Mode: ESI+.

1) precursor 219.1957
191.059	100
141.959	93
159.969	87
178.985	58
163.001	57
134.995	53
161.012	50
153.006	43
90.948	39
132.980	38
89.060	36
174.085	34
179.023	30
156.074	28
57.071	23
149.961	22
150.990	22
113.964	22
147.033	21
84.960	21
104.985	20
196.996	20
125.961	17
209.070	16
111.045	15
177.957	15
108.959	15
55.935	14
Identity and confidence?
Best ion formula, uncertain: C12H27O3+. Much of the strong signal is not assigned to this ion. tR 156 s.

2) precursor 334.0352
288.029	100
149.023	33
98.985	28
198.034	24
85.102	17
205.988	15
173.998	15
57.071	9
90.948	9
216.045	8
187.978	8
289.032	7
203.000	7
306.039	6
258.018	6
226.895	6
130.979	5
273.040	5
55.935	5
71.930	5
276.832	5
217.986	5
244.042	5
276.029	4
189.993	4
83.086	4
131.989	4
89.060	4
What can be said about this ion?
Reads as metal adduct ion. Confidence 0.55. tR 156 s.

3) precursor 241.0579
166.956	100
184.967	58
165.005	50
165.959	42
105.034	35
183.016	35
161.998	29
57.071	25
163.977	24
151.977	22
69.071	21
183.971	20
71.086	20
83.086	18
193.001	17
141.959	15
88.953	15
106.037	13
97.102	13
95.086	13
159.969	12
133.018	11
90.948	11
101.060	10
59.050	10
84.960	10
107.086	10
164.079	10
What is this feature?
Fragments with one fitting formula: 101.060 C5H9O2+, 59.050 C3H7O+, 57.071 C4H9+. No confident formula. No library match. tR 156 s.

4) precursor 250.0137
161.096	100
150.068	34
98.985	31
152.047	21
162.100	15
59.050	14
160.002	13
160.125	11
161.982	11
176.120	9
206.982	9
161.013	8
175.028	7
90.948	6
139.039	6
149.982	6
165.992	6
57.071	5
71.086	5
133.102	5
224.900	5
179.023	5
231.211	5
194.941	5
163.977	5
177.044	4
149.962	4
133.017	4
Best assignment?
Fragments with one fitting formula: 59.050 C3H7O+. No confident formula. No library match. tR 157 s.

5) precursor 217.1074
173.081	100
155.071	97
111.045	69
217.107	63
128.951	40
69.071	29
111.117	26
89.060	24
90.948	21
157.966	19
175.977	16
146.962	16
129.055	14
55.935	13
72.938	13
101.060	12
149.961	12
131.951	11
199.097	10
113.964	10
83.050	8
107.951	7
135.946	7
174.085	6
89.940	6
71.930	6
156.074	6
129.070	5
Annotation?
Best ion formula, uncertain: C10H17O5+. Confidence 0.81. tR 157 s.
Peaks:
217.107 C10H17O5+ precursor
199.097 C10H15O4+ (loss of H2O)
173.081 C8H13O4+ (loss of C2H4O)
155.071 C8H11O3+ (loss of C2H6O2)
129.055 C6H9O3+ (loss of C4H8O2)
111.117 C8H15+
111.045 C6H7O2+
101.060 C5H9O2+
89.060 C4H9O2+
83.050 C5H7O+
69.071 C5H9+

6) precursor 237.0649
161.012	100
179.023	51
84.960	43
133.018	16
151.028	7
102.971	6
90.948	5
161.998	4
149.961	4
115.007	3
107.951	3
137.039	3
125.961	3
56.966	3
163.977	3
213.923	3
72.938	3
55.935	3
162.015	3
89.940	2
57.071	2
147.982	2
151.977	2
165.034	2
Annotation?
Reads as calcium adduct ion (CaC7H17O6+). Confidence 0.95. tR 158 s.

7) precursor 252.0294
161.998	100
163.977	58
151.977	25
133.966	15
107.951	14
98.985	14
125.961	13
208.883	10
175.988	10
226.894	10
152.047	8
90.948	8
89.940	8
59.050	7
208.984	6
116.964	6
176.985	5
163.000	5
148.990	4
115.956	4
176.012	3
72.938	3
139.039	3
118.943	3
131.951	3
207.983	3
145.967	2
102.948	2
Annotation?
Reads as inorganic or metal-containing ion. Confidence 0.80. tR 158 s.

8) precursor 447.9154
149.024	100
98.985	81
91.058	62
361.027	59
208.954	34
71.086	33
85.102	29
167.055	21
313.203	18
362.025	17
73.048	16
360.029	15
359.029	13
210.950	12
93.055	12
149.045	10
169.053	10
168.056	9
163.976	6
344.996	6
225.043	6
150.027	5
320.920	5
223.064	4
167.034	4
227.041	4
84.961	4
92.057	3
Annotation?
Fragments with one fitting formula: 93.055 C3H9O3+, 85.102 C6H13+, 71.086 C5H11+. No confident formula. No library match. tR 158 s.

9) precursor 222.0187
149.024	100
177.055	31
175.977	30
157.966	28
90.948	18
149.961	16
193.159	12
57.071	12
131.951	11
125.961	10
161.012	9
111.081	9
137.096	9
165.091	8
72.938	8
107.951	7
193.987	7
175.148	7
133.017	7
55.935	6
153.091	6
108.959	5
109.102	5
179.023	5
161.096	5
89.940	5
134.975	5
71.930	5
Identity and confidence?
Reads as iron adduct ion (FeC6H14O5+). Confidence 0.92. tR 158 s.

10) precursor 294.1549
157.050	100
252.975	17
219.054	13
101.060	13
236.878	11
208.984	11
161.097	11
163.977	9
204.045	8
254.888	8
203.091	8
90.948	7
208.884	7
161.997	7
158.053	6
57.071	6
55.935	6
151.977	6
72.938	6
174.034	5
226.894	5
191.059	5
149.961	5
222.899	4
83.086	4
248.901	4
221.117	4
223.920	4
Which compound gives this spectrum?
[M+NH4]+ of C12H20O7; best candidate, uncertain: Triethyl citrate, CCOC(=O)CC(O)(CC(=O)OCC)C(=O)OCC. Confidence 0.56. tR 159 s.
Candidates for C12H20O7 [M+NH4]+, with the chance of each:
Triethyl citrate, CCOC(=O)CC(O)(CC(=O)OCC)C(=O)OCC 0.56
something else 0.44
Peaks:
161.097 C11H13O+
157.050 C7H9O4+
101.060 C5H9O2+
83.086 C6H11+
57.071 C4H9+

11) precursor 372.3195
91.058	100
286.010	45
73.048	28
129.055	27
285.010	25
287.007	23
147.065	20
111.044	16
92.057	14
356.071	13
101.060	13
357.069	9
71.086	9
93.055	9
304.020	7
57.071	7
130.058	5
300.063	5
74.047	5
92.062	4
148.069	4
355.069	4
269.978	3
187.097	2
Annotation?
Fragments with one fitting formula: 111.044 C6H7O2+, 101.060 C5H9O2+, 93.055 C3H9O3+, 71.086 C5H11+, 57.071 C4H9+. No confident formula. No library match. tR 159 s.

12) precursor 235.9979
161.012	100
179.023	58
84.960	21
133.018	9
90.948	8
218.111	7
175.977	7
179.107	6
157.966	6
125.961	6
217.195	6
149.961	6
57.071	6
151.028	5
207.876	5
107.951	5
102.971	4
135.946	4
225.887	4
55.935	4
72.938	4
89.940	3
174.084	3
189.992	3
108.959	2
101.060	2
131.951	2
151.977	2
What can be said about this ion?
Reads as calcium adduct ion (CaC7H9O5Na+). Confidence 0.56. tR 159 s.

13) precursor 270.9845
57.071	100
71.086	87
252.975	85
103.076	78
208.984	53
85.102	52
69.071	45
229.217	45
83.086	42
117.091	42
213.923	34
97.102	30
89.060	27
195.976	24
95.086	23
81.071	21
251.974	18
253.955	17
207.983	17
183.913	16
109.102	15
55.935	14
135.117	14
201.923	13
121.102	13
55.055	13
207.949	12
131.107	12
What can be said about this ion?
Neutral losses: H2O to 252.975. Fragments with one fitting formula: 69.071 C5H9+, 57.071 C4H9+, 55.055 C4H7+. No confident formula. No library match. tR 159 s.

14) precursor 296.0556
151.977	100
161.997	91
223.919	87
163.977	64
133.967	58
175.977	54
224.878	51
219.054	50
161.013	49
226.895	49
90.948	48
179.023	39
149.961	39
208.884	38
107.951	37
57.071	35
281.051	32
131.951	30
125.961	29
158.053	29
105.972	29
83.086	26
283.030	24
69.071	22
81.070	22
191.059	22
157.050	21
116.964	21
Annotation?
Reads as iron adduct ion (FeC8H17N4O3Na+). Confidence 0.67. tR 159 s.

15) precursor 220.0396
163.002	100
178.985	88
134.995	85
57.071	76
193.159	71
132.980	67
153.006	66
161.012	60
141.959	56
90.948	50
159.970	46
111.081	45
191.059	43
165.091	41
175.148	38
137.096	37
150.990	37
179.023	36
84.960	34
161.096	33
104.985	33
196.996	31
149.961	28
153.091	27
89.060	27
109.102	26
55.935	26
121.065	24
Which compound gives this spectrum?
Fragments with one fitting formula: 89.060 C4H9O2+, 57.071 C4H9+. No confident formula. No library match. tR 160 s.

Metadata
Source given for the study: environmental samples
Method: amino acid targeted analysis
Material: fracking fluid
Study: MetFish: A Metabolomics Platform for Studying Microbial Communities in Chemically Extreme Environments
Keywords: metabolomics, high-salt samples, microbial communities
